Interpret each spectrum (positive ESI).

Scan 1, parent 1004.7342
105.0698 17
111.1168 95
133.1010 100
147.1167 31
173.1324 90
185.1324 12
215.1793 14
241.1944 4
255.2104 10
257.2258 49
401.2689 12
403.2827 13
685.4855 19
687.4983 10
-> No confident match or formula. It comes off at 11.8 min.

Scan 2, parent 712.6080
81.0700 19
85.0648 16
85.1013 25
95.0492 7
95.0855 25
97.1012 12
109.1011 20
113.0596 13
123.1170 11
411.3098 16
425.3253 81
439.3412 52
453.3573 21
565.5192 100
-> Best ion formula, uncertain: C42H82NO7+. It comes off at 11.9 min.
Peak assignments: 81.0700 C6H9+; 85.0648 C5H9O+; 85.1013 C6H13+; 95.0492 C6H7O+; 95.0855 C7H11+; 97.1012 C7H13+; 109.1011 C8H13+; 113.0596 C6H9O2+; 123.1170 C9H15+; 411.3098 C24H43O5+; 425.3253 C25H45O5+; 439.3412 C26H47O5+; 453.3573 C27H49O5+; 565.5192 C36H69O4+

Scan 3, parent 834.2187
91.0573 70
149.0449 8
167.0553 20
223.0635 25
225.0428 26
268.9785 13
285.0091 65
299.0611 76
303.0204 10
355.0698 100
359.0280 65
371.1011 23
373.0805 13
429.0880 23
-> Likely siloxane background ion. It comes off at 12.0 min.

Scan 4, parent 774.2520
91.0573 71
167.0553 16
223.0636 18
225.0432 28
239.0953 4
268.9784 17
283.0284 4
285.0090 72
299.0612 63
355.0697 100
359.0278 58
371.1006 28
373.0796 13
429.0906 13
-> Likely siloxane background ion. It comes off at 12.0 min.

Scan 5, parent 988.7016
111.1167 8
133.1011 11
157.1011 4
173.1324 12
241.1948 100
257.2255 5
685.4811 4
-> No annotation. It comes off at 12.0 min.

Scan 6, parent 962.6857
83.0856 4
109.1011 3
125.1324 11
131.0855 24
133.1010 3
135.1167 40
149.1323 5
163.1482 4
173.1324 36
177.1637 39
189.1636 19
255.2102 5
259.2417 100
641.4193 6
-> Best ion formula, uncertain: C62H92NO7+. It comes off at 12.3 min.
Peak assignments: 125.1324 C9H17+; 131.0855 C10H11+; 135.1167 C10H15+; 149.1323 C11H17+; 173.1324 C13H17+; 177.1637 C13H21+; 189.1636 C14H21+; 255.2102 C19H27+; 259.2417 C19H31+; 641.4193 C42H57O5+

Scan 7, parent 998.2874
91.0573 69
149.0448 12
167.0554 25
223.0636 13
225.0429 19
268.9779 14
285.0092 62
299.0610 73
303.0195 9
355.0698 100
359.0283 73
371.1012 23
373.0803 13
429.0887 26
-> Likely siloxane background ion. It comes off at 13.0 min.

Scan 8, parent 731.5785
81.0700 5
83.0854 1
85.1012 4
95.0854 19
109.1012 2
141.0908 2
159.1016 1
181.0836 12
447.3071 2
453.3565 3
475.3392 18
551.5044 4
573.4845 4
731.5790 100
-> Best ion formula, uncertain: C43H80NaO7+. It comes off at 13.0 min.
Peak assignments: 81.0700 C6H9+; 83.0854 C6H11+; 85.1012 C6H13+; 95.0854 C7H11+; 109.1012 C8H13+; 141.0908 C8H13O2+; 159.1016 C8H15O3+; 181.0836 C8H14NaO3+; 447.3071 C25H44NaO5+; 475.3392 C27H48NaO5+; 731.5790 C43H80NaO7+ (precursor)

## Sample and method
Source given for the study: environmental samples
Acquired on: Q Exactive
Method: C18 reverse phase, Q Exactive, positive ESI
Study: Lab ETNP 2017 and 2018
Tags: DOM, marine metabolomes
